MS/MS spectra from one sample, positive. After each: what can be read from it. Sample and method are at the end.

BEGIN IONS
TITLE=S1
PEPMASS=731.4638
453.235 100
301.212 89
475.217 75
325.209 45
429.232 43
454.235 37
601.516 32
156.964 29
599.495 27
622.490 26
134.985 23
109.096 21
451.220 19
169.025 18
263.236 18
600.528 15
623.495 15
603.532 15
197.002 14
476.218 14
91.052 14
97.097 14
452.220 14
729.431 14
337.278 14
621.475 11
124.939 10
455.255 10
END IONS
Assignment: Ion C40H69NaO8P+, likely [M+Na]+ of C40H69O8P; structure open. A better scan would help confirm this. Confidence 0.85. Elutes at 634 s.
Possible structures for C40H69O8P [M+Na]+ (probability): CCC=CCC=CCC=CCCCCCCCC(=O)OC(COC(=O)CCCCCCCC=CCC=CCCCCC)COP(=O)(O)OC (0.30); CCC=CCC=CCC=CCCCCCCCCCC(=O)OC(COC(=O)CCCCCCCC=CCC=CCCC)COP(=O)(O)OC (0.06); other (0.64)

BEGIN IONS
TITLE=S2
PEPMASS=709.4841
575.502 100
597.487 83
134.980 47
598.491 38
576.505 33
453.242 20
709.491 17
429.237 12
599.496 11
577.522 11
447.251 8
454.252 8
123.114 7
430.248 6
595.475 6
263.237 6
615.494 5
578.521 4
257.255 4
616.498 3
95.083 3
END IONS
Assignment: Tentatively CCCCCC=CCC=CCCCCCCCC(=O)OC(COC(=O)CCCCCCCCCCCCCCC)COP(=O)(O)OC or a related isomer (C38H71O8P, [M+Na]+). Confidence 0.66. Elutes at 645 s.
Possible structures for C38H71O8P [M+Na]+ (probability): CCCCCC=CCC=CCCCCCCCC(=O)OC(COC(=O)CCCCCCCCCCCCCCC)COP(=O)(O)OC (0.66); CCCCCC=CCC=CCCCCCCCC(=O)OCC(COP(=O)(O)OC)OC(=O)CCCCCCCCCCCCCCC (in silico) (0.04); CCCCC=CCCCCCCCC(=O)OCC(COP(=O)(O)OC)OC(=O)CCCCCCCCCC=CCCCCCCCC (0.03); other (0.27)

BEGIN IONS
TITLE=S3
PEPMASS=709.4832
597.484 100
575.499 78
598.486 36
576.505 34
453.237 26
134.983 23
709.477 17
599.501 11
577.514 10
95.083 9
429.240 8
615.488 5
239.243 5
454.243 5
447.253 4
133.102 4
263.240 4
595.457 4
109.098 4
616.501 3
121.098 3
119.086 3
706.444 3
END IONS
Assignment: Tentatively CCCCCC=CCC=CCCCCCCCC(=O)OC(COC(=O)CCCCCCCCCCCCCCC)COP(=O)(O)OC or a related isomer (C38H71O8P, [M+Na]+). Confidence 0.67. Elutes at 648 s.
Possible structures for C38H71O8P [M+Na]+ (probability): CCCCCC=CCC=CCCCCCCCC(=O)OC(COC(=O)CCCCCCCCCCCCCCC)COP(=O)(O)OC (0.67); CCCCCC=CCC=CCCCCCCCC(=O)OCC(COP(=O)(O)OC)OC(=O)CCCCCCCCCCCCCCC (in silico) (0.04); CCCCC=CCCCCCCCC(=O)OCC(COP(=O)(O)OC)OC(=O)CCCCCCCCCC=CCCCCCCCC (0.03); other (0.26)

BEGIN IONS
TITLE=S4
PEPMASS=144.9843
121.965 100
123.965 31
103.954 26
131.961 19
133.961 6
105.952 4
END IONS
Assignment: Reads as chromium adduct ion (CrC2H7NO3+). A better scan would help confirm this. Confidence 0.74. Elutes at 660 s.

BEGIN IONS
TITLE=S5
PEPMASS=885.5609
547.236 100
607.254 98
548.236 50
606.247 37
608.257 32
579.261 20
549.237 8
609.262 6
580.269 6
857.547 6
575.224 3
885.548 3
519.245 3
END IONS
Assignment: Ion C55H73N4O6+, likely [M+H]+ of C55H72N4O6; structure open. Class: Tetrapyrroles and derivatives. Confidence 0.90. Elutes at 665 s.
Possible structures for C55H72N4O6 [M+H]+ (probability): C=CC1=C(C)C2=NC1=CC1=NC(=C(CC)C1=CO)C=c1[nH]c3c(c1C)C(=O)C(C(=O)OC)C=3C1=NC(=C2)C(C)C1CCC(=O)OCC=C(C)CCCC(C)CCCC(C)CCCC(C)C (0.30); C=CC1=C(C)C2=NC1=CC1=NC(=CC3=NC4=C(C5=NC(=C2)C(C)C5CCC(=O)OCC=C(C)CCCC(C)CCCC(C)CCCC(C)C)C(O)(C(=O)OC)C(=O)C4=C3C)C(CC)=C1C (0.07); C=CC1=C2C=C3N=C(C=c4[nH]c5c(c4C)C(=O)C(C(=O)OC)C=5C4=NC(=CC(=N2)C1=CO)C(C)C4CCC(=O)OCC=C(C)CCCC(C)CCCC(C)CCCC(C)C)C(CC)=C3C (0.04); other (0.59)

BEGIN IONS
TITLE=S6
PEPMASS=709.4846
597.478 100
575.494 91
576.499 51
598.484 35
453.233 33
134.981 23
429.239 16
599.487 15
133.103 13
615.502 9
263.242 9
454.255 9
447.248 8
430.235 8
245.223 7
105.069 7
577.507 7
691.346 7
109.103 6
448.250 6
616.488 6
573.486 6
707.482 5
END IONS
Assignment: Tentatively CCCCCC=CCC=CCCCCCCCC(=O)OC(COC(=O)CCCCCCCCCCCCCCC)COP(=O)(O)OC or a related isomer (C38H71O8P, [M+Na]+). Confidence 0.66. Elutes at 669 s.
Possible structures for C38H71O8P [M+Na]+ (probability): CCCCCC=CCC=CCCCCCCCC(=O)OC(COC(=O)CCCCCCCCCCCCCCC)COP(=O)(O)OC (0.66); CCCCCC=CCC=CCCCCCCCC(=O)OCC(COP(=O)(O)OC)OC(=O)CCCCCCCCCCCCCCC (in silico) (0.04); CCCCC=CCCCCCCCC(=O)OCC(COP(=O)(O)OC)OC(=O)CCCCCCCCCC=CCCCCCCCC (0.03); other (0.27)

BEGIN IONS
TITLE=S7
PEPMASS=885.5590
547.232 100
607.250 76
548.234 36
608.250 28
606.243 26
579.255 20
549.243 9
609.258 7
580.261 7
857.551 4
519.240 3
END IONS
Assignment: Ion C55H73N4O6+, likely [M+H]+ of C55H72N4O6; structure open. Class: Tetrapyrroles and derivatives. Confidence 0.89. Elutes at 671 s.
Possible structures for C55H72N4O6 [M+H]+ (probability): C=CC1=C(C)C2=NC1=CC1=NC(=C(CC)C1=CO)C=c1[nH]c3c(c1C)C(=O)C(C(=O)OC)C=3C1=NC(=C2)C(C)C1CCC(=O)OCC=C(C)CCCC(C)CCCC(C)CCCC(C)C (0.30); C=CC1=C(C)C2=NC1=CC1=NC(=CC3=NC4=C(C5=NC(=C2)C(C)C5CCC(=O)OCC=C(C)CCCC(C)CCCC(C)CCCC(C)C)C(O)(C(=O)OC)C(=O)C4=C3C)C(CC)=C1C (0.07); C=CC1=C2C=C3N=C(C=c4[nH]c5c(c4C)C(=O)C(C(=O)OC)C=5C4=NC(=CC(=N2)C1=CO)C(C)C4CCC(=O)OCC=C(C)CCCC(C)CCCC(C)CCCC(C)C)C(CC)=C3C (0.04); other (0.59)

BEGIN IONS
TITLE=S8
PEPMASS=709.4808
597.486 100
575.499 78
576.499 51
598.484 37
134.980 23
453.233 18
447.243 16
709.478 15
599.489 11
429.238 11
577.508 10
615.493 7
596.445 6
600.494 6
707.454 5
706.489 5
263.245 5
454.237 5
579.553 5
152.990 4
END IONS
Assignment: The ion is C38H71NaO8P+. Confidence 0.93. Elutes at 672 s.

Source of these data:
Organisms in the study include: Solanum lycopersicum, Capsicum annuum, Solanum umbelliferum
Acquired on: micrOTOF-Q II
This injection: extract: ethyl acetate:methanol:water 2:2:1
Dataset: 3D Nightshades MTQ
